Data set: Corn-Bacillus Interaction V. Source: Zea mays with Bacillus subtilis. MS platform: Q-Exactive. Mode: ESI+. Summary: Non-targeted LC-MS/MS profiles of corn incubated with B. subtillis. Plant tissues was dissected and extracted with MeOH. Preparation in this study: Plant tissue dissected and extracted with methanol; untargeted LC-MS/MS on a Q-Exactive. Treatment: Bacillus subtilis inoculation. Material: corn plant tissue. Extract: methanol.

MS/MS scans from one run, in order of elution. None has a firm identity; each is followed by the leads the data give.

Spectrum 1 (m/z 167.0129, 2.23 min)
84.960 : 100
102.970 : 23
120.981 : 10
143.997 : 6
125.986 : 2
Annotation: Likely calcium adduct ion: CaC5H7N2O2+.

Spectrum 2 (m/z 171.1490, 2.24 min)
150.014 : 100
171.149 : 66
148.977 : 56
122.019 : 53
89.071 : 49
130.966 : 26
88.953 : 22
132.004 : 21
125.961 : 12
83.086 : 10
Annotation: Tentative composition C9H19N2O+. This spectrum alone may not be enough to confirm it. Some main peaks are unassigned, so the spectrum may be mixed.

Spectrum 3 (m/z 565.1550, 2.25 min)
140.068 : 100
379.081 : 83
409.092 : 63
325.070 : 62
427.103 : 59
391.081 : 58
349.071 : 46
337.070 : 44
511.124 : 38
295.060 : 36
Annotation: Ion formula C26H29O14+; adduct and structure open.

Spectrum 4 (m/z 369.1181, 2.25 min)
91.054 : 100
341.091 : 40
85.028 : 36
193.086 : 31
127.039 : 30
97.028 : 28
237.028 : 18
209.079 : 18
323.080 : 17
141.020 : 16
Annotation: Ion formula C17H21O9+; adduct and structure open. Likely class: Organooxygen compounds. This scan alone may not settle the call.
Peak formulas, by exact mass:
- 193.086: C11H13O3+
- 127.039: C6H7O3+
- 97.028: C5H5O2+
- 91.054: C7H7+
- 85.028: C4H5O2+

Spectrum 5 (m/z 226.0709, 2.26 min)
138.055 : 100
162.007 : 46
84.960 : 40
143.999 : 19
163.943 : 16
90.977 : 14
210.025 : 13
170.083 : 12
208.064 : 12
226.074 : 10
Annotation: Ion formula C10H12NO5+; adduct and structure open. This scan alone may not settle the call. Some main peaks are unassigned, so the spectrum may be mixed.

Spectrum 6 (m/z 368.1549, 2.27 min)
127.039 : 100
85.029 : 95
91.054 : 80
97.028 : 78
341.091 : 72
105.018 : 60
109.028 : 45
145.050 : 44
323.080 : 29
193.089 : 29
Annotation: Tentative composition C14H26NO10+.
Peak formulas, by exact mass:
- 145.050: C6H9O4+
- 127.039: C6H7O3+
- 109.028: C6H5O2+
- 105.018: C3H5O4+
- 97.028: C5H5O2+
- 91.054: C7H7+
- 85.029: C4H5O2+

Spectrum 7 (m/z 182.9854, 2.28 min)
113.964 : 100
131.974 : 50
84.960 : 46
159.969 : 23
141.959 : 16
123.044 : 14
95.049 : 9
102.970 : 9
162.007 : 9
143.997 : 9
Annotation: Reads as inorganic or metal-containing ion.

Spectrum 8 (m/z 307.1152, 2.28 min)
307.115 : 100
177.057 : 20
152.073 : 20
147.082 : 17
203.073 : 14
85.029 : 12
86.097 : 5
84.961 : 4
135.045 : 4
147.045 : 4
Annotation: Small ions: 86.097 C5H12N+. No formula scored well. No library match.

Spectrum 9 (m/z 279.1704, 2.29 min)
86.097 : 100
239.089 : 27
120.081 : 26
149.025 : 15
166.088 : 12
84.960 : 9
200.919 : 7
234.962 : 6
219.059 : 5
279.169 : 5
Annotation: [M+H]+ of C15H22N2O3; a weak lead is H-Leu-Phe-OH, CC(C)CC(N)C(=O)NC(Cc1ccccc1)C(=O)O or something close to it. This scan alone may not settle the call.
Structure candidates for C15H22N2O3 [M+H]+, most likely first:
- H-Leu-Phe-OH, CC(C)CC(N)C(=O)NC(Cc1ccccc1)C(=O)O 0.29
- H-Ile-Phe, CCC(C)C(N)C(=O)NC(Cc1ccccc1)C(=O)O 0.04
- something else 0.67
Peak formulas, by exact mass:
- 279.169: precursor
- 120.081: C8H10N+
- 86.097: C5H12N+

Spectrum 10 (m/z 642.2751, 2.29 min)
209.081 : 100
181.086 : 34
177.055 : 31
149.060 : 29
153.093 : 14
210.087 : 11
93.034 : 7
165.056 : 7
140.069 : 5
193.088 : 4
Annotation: Likely formula C30H40O14 ([M+NH4]+, ion C30H44NO14+).
Peak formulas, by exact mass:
- 209.081: C11H13O4+
- 181.086: C10H13O3+
- 177.055: C10H9O3+
- 149.060: C9H9O2+
- 93.034: C6H5O+

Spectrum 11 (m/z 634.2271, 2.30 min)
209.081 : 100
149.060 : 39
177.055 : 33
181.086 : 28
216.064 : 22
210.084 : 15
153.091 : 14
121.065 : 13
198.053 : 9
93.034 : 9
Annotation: Small ions: 121.065 C8H9O+, 93.034 C6H5O+. No formula scored well. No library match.

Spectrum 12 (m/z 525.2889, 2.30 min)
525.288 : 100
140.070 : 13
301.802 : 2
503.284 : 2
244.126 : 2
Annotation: Ion formula C22H46NaO12+; adduct and structure open. Another ion of the same compound would help confirm this.

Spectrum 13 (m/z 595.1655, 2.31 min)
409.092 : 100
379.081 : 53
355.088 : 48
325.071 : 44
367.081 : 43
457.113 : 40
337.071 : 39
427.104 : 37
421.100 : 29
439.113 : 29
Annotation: Ion formula C27H31O15+; adduct and structure open.
Peak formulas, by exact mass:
- 457.113: C23H21O10+
- 427.104: C22H19O9+
- 367.081: C20H15O7+
- 355.088: C12H19O12+
- 337.071: C19H13O6+
- 325.071: C18H13O6+

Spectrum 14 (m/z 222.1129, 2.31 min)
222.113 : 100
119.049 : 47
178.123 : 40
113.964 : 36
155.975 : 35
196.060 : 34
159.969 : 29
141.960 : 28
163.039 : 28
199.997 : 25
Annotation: Tentative composition C12H16NO3+. Some main peaks are unassigned, so the spectrum may be mixed.

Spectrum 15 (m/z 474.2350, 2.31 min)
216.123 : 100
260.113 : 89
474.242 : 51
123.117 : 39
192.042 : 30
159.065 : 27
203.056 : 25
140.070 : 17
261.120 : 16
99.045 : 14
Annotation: Small ions: 159.065 C7H11O4+, 123.117 C9H15+. No formula scored well. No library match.

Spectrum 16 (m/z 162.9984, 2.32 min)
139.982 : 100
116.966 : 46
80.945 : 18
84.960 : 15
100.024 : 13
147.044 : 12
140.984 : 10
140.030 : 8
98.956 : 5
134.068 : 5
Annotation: Reads as inorganic or metal-containing ion.

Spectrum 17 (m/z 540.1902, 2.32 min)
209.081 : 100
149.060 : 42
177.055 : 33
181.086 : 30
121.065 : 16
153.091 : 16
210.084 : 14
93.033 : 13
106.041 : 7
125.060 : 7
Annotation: Small ions: 125.060 C7H9O2+, 121.065 C8H9O+, 93.033 C6H5O+. No formula scored well. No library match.

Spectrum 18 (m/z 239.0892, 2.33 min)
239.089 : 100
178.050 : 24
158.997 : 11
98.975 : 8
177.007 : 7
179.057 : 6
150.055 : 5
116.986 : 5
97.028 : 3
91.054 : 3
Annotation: Ion formula C10H16NaO5+; adduct and structure open. Another ion of the same compound would help confirm this.

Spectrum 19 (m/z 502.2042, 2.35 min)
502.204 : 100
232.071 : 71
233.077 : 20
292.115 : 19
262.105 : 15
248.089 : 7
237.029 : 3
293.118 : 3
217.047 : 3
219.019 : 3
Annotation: Likely formula C24H33NO9 ([M+Na]+, ion C24H33NNaO9+).
Structure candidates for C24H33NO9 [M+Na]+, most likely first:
- COc1cc(C(NCCO)C(CO)Oc2c(OC)cc(C=CCO)cc2OC)cc(OC)c1O (in silico) 0.20
- something else 0.80
Peak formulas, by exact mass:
- 502.204: precursor
- 292.115: C13H19NNaO5+
- 262.105: C12H17NNaO4+
- 248.089: C11H15NNaO4+
- 232.071: C11H13NaO4+•
- 217.047: C10H10NaO4+

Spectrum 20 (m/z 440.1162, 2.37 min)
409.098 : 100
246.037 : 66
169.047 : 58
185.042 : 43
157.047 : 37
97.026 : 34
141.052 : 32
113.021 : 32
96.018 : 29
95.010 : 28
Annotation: Likely formula C17H23NO11 ([M+Na]+, ion C17H23NNaO11+).
Structure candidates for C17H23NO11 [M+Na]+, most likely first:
- HDM2BOA-glucoside, COc1ccc2c(c1OC)OC(OC1OC(CO)C(O)C(O)C1O)C(=O)N2OC 0.44
- something else 0.56
Peak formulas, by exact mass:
- 409.098: C16H20NNaO10+•
- 246.037: C10H9NNaO5+
- 185.042: C6H10NaO5+
- 169.047: C6H10NaO4+
- 157.047: C5H10NaO4+
- 141.052: C5H10NaO3+
- 113.021: C3H6NaO3+
- 97.026: C3H6NaO2+
- 95.010: C3H4NaO2+

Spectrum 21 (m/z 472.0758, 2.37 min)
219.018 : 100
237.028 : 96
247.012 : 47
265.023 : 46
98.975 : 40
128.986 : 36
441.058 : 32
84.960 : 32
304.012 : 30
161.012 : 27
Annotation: Reads as metal adduct ion.

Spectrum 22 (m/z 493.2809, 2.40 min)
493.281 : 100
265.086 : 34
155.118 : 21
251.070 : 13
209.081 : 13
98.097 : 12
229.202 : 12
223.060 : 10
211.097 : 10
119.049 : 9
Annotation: [M+H]+ of C28H36N4O4; a weak lead is O=C1C2c3cc(ccc3OC2c2ccc(O)cc2)C2CC(O)=NCCCN1CCCCNCCCN2 or something close to it.
Structure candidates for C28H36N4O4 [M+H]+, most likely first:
- O=C1C2c3cc(ccc3OC2c2ccc(O)cc2)C2CC(O)=NCCCN1CCCCNCCCN2 0.35
- O=C1CC2NCCCNCCCCN(CCCN1)C(=O)C=Cc1ccc(O)c(c1)Oc1ccc2cc1 0.12
- O=C1CC2NCCCNCCCCN(CCCN1)C(=O)C1c3c(cccc32)OC1c1ccc(O)cc1 0.11
- O=C1CC2NCCCCNCCCN(CCCN1)C(=O)C1c3cc2ccc3OC1c1ccc(O)cc1 0.06
- something else 0.36
Peak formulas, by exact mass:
- 493.281: precursor
- 265.086: C17H13O3+
- 251.070: C16H11O3+
- 229.202: C11H25N4O+
- 211.097: C11H15O4+
- 209.081: C11H13O4+
- 155.118: C8H15N2O+
- 119.049: C8H7O+
- 98.097: C6H12N+

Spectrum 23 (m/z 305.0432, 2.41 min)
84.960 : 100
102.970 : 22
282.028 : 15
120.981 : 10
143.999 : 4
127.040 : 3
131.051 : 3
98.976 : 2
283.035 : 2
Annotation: Reads as inorganic or metal-containing ion.

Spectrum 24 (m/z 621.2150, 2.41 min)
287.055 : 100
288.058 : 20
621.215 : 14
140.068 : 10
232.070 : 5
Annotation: Likely formula C28H38O14 ([M+Na]+, ion C28H38NaO14+).
Structure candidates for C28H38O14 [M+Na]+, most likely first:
- COc1cc(C(O)C(COC2OC(CO)C(O)C(O)C2O)Oc2c(OC)cc(CC=CO)cc2OC)cc(OC)c1O 0.10
- COc1cc(C(OC2OC(CO)C(O)C(O)C2O)C(CO)Oc2c(OC)cc(C=CCO)cc2OC)cc(OC)c1O 0.09
- COc1cc(C=CCO)cc(OC)c1OC(CO)C(O)c1cc(OC)c(OC2OC(CO)C(O)C(O)C2O)c(OC)c1 0.04
- something else 0.77
Peak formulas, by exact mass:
- 621.215: precursor
- 287.055: C15H11O6+

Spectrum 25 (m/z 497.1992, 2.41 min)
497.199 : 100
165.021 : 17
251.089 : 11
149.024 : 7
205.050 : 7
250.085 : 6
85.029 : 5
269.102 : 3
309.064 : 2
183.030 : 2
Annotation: No formula scored well. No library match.

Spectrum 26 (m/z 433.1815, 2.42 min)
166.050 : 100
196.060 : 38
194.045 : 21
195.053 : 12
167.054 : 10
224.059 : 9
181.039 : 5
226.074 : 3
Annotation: Likely formula C18H25NO10 ([M+NH4]+, ion C18H29N2O10+).
Peak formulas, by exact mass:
- 196.060: C9H10NO4+
- 195.053: C9H9NO4+•
- 194.045: C9H8NO4+
- 166.050: C8H8NO3+

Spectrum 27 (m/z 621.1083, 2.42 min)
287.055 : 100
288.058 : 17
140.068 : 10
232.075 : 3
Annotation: Likely formula C27H25O17 ([M]+, ion C27H25O17+). Likely class: Flavonoids.
Structure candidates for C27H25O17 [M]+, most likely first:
- Cyanidin 3-(3'',6''-dimalonylglucoside), O=C(O)CC(=O)OCC1OC(Oc2cc3c(O)cc(O)cc3[o+]c2-c2ccc(O)c(O)c2)C(O)C(OC(=O)CC(=O)O)C1O 0.09
- O=C(O)CC(=O)OC1OC(CO)C(Oc2cc3c(O)cc(O)cc3[o+]c2-c2ccc(O)c(O)c2)C(O)C1OC(=O)CC(=O)O 0.07
- something else 0.84
Peak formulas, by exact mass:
- 287.055: C15H11O6+

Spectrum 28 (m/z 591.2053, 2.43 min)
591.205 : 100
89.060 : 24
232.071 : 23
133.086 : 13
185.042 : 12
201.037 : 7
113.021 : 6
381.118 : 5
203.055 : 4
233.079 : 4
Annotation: Likely formula C27H36O13 ([M+Na]+, ion C27H36NaO13+).
Structure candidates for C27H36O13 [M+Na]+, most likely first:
- Citrusin B, COc1cc(C(O)C(CO)Oc2c(OC)cc(C=CCO)cc2OC)ccc1OC1OC(CO)C(O)C(O)C1O 0.06
- COc1cc(C(O)C(COC2OC(CO)C(O)C(O)C2O)Oc2c(OC)cc(C=CCO)cc2OC)ccc1O 0.05
- Guaiacylglycerol beta-sinapyl ether 7-O-glucoside, COc1cc(C(OC2OC(CO)C(O)C(O)C2O)C(CO)Oc2c(OC)cc(C=CCO)cc2OC)ccc1O 0.05
- something else 0.84
Peak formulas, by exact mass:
- 591.205: precursor
- 381.118: C18H21O9+
- 233.079: C11H14NaO4+
- 232.071: C11H13NaO4+•
- 203.055: C8H11O6+
- 201.037: C6H10NaO6+
- 185.042: C6H10NaO5+
- 133.086: C6H13O3+
- 113.021: C3H6NaO3+
- 89.060: C4H9O2+

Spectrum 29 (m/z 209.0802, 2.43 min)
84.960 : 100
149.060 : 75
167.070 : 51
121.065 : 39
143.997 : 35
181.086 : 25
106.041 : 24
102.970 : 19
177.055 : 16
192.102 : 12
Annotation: Ion formula C11H13O4+; adduct and structure open.
Peak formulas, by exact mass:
- 181.086: C10H13O3+
- 177.055: C10H9O3+
- 167.070: C9H11O3+
- 149.060: C9H9O2+
- 121.065: C8H9O+
- 106.041: C7H6O+•

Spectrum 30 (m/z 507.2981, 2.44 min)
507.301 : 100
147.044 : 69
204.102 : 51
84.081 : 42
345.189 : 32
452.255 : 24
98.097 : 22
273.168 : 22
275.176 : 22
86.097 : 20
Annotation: Small ions: 86.097 C5H12N+, 84.081 C5H10N+. No formula scored well. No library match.

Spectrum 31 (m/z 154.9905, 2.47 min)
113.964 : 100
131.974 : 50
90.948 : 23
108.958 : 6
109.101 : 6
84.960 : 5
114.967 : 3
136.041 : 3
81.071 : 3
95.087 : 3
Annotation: Likely iron adduct ion: FeC4H7N2O+.

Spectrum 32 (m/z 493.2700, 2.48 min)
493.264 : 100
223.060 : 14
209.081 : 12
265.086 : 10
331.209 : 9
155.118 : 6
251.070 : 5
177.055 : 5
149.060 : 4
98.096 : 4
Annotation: Small ions: 155.118 C8H15N2O+, 98.096 C6H12N+. No formula scored well. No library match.

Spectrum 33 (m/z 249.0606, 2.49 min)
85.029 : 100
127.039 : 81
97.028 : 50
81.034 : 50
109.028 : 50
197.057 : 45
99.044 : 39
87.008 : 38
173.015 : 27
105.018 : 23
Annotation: Tentative composition C9H13O8+.
Structure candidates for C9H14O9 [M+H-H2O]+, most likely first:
- O=C(O)CC(=O)OCC1OC(O)C(O)C(O)C1O 0.13
- something else 0.87
Peak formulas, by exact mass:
- 127.039: C6H7O3+
- 109.028: C6H5O2+
- 105.018: C3H5O4+
- 99.044: C5H7O2+
- 97.028: C5H5O2+
- 87.008: C3H3O3+
- 85.029: C4H5O2+
- 81.034: C5H5O+

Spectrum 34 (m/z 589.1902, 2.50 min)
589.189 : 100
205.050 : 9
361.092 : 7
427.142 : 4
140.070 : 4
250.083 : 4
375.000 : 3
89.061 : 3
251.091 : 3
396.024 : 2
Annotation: Tentative composition C27H34NaO13+.
